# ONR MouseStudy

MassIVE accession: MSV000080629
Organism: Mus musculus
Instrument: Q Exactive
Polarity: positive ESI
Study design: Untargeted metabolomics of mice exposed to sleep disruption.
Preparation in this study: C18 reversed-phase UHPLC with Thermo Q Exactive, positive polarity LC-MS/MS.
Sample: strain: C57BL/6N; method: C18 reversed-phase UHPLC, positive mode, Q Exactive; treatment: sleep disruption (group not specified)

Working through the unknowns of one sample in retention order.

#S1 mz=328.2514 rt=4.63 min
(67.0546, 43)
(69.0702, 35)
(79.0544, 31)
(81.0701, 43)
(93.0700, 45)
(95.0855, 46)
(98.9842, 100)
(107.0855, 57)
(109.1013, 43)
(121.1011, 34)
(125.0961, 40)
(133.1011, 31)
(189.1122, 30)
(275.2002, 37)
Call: By mass alone: 121.1011 C9H13+, 109.1013 C8H13+, 107.0855 C8H11+, 95.0855 C7H11+, 93.0700 C7H9+, 81.0701 C6H9+, 79.0544 C6H7+, 69.0702 C5H9+, 67.0546 C5H7+. No confident formula. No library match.

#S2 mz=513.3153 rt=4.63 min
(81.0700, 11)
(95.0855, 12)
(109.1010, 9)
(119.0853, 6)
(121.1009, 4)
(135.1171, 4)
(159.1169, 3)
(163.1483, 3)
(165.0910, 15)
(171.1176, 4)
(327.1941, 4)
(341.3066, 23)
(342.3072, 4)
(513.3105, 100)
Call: By mass alone: 171.1176 C13H15+, 163.1483 C12H19+, 159.1169 C12H15+, 135.1171 C10H15+, 121.1009 C9H13+, 119.0853 C9H11+, 109.1010 C8H13+, 95.0855 C7H11+, 81.0700 C6H9+. Ranked ion formulas (unconfirmed): C30H45N2O3S+ 0.09. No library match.

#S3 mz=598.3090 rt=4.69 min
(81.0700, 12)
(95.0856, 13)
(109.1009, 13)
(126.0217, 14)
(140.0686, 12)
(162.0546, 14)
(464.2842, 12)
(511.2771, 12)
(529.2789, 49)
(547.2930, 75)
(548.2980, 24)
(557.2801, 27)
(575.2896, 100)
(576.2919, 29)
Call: By mass alone: 109.1009 C8H13+, 95.0856 C7H11+, 81.0700 C6H9+. No confident formula. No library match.

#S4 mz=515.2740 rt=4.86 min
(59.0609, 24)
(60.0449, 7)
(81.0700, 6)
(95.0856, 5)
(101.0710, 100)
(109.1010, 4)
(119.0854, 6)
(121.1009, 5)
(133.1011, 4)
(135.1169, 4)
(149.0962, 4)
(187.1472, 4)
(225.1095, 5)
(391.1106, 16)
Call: By mass alone: 121.1009 C9H13+, 119.0854 C9H11+, 101.0710 C4H9N2O+, 95.0856 C7H11+, 81.0700 C6H9+, 60.0449 C2H6NO+, 59.0609 C2H7N2+. Ranked ion formulas (unconfirmed): C28H39N2O7+ 0.20. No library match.

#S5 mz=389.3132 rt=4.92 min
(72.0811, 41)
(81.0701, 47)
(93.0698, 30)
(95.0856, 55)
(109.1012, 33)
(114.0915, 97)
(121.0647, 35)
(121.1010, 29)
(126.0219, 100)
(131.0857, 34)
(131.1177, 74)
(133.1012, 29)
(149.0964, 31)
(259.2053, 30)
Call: Ion formula probably C24H41N2O2+.
Peak formulas, by exact mass: 72.0811 C4H10N+; 81.0701 C6H9+; 93.0698 C7H9+; 95.0856 C7H11+; 109.1012 C8H13+; 114.0915 C6H12NO+; 121.0647 C8H9O+; 121.1010 C9H13+; 131.0857 C10H11+; 131.1177 C6H15N2O+; 133.1012 C10H13+; 149.0964 C10H13O+; 259.2053 C18H27O+ (loss of C6H14N2O)

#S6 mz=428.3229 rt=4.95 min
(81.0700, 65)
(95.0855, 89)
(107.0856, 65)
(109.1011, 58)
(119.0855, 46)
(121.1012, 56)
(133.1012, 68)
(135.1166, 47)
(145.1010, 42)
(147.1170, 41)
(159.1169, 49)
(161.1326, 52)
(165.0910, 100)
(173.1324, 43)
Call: Ion formula probably C28H43O3+. The selected precursor is its M+1 isotope peak.

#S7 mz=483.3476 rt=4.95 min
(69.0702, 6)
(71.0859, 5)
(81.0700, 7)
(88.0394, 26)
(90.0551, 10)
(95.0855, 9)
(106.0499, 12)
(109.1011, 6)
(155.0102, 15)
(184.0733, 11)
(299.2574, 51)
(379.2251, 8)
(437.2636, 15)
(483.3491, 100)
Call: By mass alone: 109.1011 C8H13+, 106.0499 C3H8NO3+, 95.0855 C7H11+, 90.0551 C3H8NO2+, 88.0394 C3H6NO2+, 81.0700 C6H9+, 71.0859 C5H11+, 69.0702 C5H9+. No confident formula. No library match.

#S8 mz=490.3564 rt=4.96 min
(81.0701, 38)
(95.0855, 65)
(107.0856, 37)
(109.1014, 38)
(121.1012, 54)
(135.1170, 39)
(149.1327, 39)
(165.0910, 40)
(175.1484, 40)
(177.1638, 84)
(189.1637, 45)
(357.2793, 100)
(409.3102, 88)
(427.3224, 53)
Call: By mass alone: 149.1327 C11H17+, 135.1170 C10H15+, 121.1012 C9H13+, 109.1014 C8H13+, 107.0856 C8H11+, 95.0855 C7H11+, 81.0701 C6H9+. No confident formula. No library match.

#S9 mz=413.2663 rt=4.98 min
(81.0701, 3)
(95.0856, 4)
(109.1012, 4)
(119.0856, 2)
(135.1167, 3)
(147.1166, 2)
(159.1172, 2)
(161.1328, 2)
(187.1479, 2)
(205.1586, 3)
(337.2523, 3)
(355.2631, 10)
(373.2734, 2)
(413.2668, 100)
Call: C24H38NaO4+; most likely C24H38O4 as [M+Na]+. No structure assigned. A better scan would help confirm this.
Peak formulas, by exact mass: 81.0701 C6H9+; 95.0856 C7H11+; 109.1012 C8H13+; 119.0856 C9H11+; 135.1167 C10H15+; 147.1166 C11H15+; 159.1172 C12H15+; 161.1328 C12H17+; 187.1479 C14H19+; 205.1586 C14H21O+; 337.2523 C24H33O+ (loss of H5NaO3); 355.2631 C24H35O2+ (loss of H3NaO2); 413.2668 C24H38NaO4+ precursor
Possible structures for C24H38O4 [M+Na]+ (probability): 6% CC(CCC(=O)O)C1CCC2C3CC(=O)C4CC(O)CCC4(C)C3CCC12C; 5% 3alpha,7beta-Dihydroxy-5beta-chol-22-en-24-oic Acid, CC(C=CC(=O)O)C1CCC2C3C(O)CC4CC(O)CCC4(C)C3CCC12C; 3% 12alpha-hydroxy-3-oxo-5beta-cholan-24-oate, CC(CCC(=O)O)C1CCC2C3CCC4CC(=O)CCC4(C)C3CC(O)C12C; 86% none of these

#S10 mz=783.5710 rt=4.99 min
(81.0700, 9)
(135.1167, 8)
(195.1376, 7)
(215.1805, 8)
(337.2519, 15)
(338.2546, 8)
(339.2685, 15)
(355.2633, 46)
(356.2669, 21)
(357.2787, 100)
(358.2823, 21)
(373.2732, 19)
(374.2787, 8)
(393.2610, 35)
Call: Tentatively CC(CCC(=O)O)C1CCC2C3C(O)CC4CC(OC(=O)CCC(C)C5CCC6C7C(O)CC8CC(O)CCC8(C)C7CC(O)C56C)CCC4(C)C3CCC12C or a related isomer (C48H78O8, [M+H]+).
Peak formulas, by exact mass: 81.0700 C6H9+; 135.1167 C10H15+; 195.1376 C12H19O2+; 215.1805 C16H23+; 337.2519 C24H33O+; 339.2685 C24H35O+; 355.2633 C24H35O2+; 357.2787 C24H37O2+; 373.2732 C24H37O3+
Possible structures for C48H78O8 [M+H]+ (probability): 38% CC(CCC(=O)O)C1CCC2C3C(O)CC4CC(OC(=O)CCC(C)C5CCC6C7C(O)CC8CC(O)CCC8(C)C7CC(O)C56C)CCC4(C)C3CCC12C; 10% CC(CCC(=O)OC1CCC2(C)C(C1)CC(O)C1C2CC(O)C2(C)C(C(C)CCC(=O)O)CCC12)C1CCC2C3CCC4CC(O)CCC4(C)C3CC(O)C12C; 7% CC(CCC(=O)OC1CCC2(C)C(C1)CC(O)C1C2CC(O)C2(C)C(C(C)CCC(=O)O)CCC12)C1CCC2C3C(O)CC4CC(O)CCC4(C)C3CCC12C; 45% none of these

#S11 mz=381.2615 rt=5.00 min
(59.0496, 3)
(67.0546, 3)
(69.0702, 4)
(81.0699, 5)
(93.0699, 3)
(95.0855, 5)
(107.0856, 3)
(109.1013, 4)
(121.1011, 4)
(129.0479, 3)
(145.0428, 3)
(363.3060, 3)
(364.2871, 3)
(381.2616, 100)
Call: By mass alone: 121.1011 C9H13+, 109.1013 C8H13+, 107.0856 C8H11+, 95.0855 C7H11+, 93.0699 C7H9+, 81.0699 C6H9+, 69.0702 C5H9+, 67.0546 C5H7+, 59.0496 C3H7O+. No confident formula. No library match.

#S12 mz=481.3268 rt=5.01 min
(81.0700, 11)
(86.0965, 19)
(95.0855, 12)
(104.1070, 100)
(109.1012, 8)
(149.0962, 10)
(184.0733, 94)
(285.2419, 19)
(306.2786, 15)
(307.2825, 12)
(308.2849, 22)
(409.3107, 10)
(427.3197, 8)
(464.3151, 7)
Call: By mass alone: 149.0962 C10H13O+, 109.1012 C8H13+, 104.1070 C5H14NO+, 95.0855 C7H11+, 86.0965 C5H12N+, 81.0700 C6H9+. Possible markers: 104.1070 (choline). No confident formula. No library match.

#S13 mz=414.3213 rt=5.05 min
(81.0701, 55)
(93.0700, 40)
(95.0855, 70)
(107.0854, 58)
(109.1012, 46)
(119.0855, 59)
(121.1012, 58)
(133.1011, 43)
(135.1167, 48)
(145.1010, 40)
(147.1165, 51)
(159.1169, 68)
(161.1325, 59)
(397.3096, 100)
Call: Ion formula probably C23H44NO5+.
Peak formulas, by exact mass: 81.0701 C6H9+; 93.0700 C7H9+; 95.0855 C7H11+; 107.0854 C8H11+; 109.1012 C8H13+; 119.0855 C9H11+; 121.1012 C9H13+; 133.1011 C10H13+; 135.1167 C10H15+; 145.1010 C11H13+; 147.1165 C11H15+; 159.1169 C12H15+; 161.1325 C12H17+

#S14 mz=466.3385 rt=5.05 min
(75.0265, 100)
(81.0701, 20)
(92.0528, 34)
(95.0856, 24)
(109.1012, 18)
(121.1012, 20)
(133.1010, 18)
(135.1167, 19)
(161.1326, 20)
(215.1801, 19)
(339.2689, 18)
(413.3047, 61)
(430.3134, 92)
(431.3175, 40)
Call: By mass alone: 161.1326 C12H17+, 135.1167 C10H15+, 133.1010 C10H13+, 121.1012 C9H13+, 109.1012 C8H13+, 95.0856 C7H11+, 81.0701 C6H9+. No confident formula. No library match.

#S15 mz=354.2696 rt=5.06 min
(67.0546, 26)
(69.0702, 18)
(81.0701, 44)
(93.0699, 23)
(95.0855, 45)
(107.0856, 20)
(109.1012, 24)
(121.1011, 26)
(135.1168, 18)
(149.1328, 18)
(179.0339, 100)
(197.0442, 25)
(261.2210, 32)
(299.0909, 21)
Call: By mass alone: 149.1328 C11H17+, 135.1168 C10H15+, 121.1011 C9H13+, 109.1012 C8H13+, 107.0856 C8H11+, 95.0855 C7H11+, 93.0699 C7H9+, 81.0701 C6H9+, 69.0702 C5H9+, 67.0546 C5H7+. No confident formula. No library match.

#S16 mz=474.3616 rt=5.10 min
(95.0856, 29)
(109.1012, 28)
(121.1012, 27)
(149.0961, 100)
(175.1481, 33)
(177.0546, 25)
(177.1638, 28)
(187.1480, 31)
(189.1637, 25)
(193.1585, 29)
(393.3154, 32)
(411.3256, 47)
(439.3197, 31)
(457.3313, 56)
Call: By mass alone: 121.1012 C9H13+, 109.1012 C8H13+, 95.0856 C7H11+. No confident formula. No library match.

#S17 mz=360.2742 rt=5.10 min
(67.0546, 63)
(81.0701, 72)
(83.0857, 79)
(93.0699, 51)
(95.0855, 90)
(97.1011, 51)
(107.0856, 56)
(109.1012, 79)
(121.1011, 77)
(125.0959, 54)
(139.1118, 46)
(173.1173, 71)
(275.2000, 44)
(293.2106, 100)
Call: Tentatively the lipid FA 18:2;O3 methyl ester (C19H34O5, [M+NH4]+).
Peak formulas, by exact mass: 67.0546 C5H7+; 81.0701 C6H9+; 83.0857 C6H11+; 93.0699 C7H9+; 95.0855 C7H11+; 97.1011 C7H13+; 107.0856 C8H11+; 109.1012 C8H13+; 121.1011 C9H13+; 125.0959 C8H13O+; 139.1118 C9H15O+; 173.1173 C9H17O3+ (loss of C10H21NO2); 275.2000 C18H27O2+ (loss of CH11NO3); 293.2106 C18H29O3+ (loss of CH9NO2)

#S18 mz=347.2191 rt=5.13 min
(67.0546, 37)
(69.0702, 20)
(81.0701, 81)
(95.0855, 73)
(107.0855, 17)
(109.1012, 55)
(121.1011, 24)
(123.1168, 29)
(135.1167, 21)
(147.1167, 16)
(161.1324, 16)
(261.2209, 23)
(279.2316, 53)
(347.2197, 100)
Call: C19H32NaO4+; most likely C19H32O4 as [M+Na]+. No structure assigned.
Peak formulas, by exact mass: 67.0546 C5H7+; 69.0702 C5H9+; 81.0701 C6H9+; 95.0855 C7H11+; 107.0855 C8H11+; 109.1012 C8H13+; 121.1011 C9H13+; 123.1168 C9H15+; 135.1167 C10H15+; 147.1167 C11H15+; 161.1324 C12H17+ (loss of C7H15NaO4); 261.2209 C18H29O+ (loss of CH3NaO3); 279.2316 C18H31O2+ (loss of CHNaO2); 347.2197 C19H32NaO4+ precursor

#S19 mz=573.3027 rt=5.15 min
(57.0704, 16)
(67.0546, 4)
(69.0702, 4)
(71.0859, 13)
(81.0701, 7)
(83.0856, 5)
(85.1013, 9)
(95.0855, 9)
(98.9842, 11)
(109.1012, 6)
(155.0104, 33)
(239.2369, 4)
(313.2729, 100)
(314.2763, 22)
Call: Probably LPI 16:0, C25H49O12P, as [M+H]+.
Peak formulas, by exact mass: 57.0704 C4H9+; 71.0859 C5H11+; 81.0701 C6H9+; 83.0856 C6H11+; 85.1013 C6H13+; 95.0855 C7H11+; 98.9842 H4O4P+; 109.1012 C8H13+; 155.0104 C3H8O5P+; 313.2729 C19H37O3+
